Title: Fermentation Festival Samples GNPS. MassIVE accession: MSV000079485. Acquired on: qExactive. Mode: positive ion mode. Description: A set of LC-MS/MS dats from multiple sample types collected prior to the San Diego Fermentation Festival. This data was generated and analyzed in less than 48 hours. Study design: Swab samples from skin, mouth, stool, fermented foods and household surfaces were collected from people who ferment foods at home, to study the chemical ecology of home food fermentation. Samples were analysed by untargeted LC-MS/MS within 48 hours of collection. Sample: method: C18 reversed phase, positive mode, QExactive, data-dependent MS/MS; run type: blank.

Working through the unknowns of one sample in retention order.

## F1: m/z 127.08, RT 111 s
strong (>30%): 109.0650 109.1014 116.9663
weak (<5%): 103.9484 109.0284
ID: No formula scored well. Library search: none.

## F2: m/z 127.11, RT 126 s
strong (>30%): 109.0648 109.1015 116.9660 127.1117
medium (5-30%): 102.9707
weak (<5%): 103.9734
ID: No formula scored well. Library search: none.

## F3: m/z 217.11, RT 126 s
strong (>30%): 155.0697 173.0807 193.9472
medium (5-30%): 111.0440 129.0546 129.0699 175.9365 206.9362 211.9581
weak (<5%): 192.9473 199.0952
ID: No formula scored well. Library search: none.

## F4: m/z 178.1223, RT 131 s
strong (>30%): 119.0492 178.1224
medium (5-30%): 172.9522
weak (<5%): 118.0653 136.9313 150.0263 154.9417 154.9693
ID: No formula scored well. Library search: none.

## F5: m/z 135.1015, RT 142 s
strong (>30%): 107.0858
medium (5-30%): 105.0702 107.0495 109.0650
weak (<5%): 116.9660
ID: No formula scored well. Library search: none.

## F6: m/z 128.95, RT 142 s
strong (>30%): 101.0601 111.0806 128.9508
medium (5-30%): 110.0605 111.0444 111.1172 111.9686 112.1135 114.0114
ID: No formula scored well. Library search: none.

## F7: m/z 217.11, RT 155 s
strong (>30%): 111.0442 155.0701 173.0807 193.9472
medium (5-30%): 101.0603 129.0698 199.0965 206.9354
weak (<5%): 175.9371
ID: No formula scored well. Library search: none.

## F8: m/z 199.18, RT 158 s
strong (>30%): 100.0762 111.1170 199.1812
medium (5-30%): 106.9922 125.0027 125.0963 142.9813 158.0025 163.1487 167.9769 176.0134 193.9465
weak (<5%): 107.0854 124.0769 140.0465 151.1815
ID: Small ions: 125.0963 C8H13O+, 111.1170 C8H15+, 100.0762 C5H10NO+. No formula scored well. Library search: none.

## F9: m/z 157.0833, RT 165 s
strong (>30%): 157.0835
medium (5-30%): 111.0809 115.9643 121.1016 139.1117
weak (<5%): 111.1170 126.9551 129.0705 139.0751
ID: No formula scored well. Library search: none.

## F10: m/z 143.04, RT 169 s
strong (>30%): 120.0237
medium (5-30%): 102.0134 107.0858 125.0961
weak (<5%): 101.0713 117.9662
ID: No formula scored well. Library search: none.

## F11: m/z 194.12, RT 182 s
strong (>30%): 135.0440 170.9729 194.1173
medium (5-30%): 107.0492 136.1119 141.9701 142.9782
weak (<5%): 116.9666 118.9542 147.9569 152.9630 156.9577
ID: No formula scored well. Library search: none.

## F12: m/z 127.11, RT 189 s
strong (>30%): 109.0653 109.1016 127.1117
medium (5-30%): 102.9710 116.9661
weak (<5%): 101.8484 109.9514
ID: No formula scored well. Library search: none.

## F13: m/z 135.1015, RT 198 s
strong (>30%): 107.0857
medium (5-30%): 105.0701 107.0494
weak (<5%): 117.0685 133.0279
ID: No formula scored well. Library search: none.

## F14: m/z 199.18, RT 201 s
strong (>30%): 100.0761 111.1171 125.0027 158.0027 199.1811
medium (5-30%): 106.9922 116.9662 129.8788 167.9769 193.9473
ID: Small ions: 111.1171 C8H15+, 100.0761 C5H10NO+. No formula scored well. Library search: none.

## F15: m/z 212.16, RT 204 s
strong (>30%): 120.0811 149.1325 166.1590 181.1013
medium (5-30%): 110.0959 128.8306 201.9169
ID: No formula scored well. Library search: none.
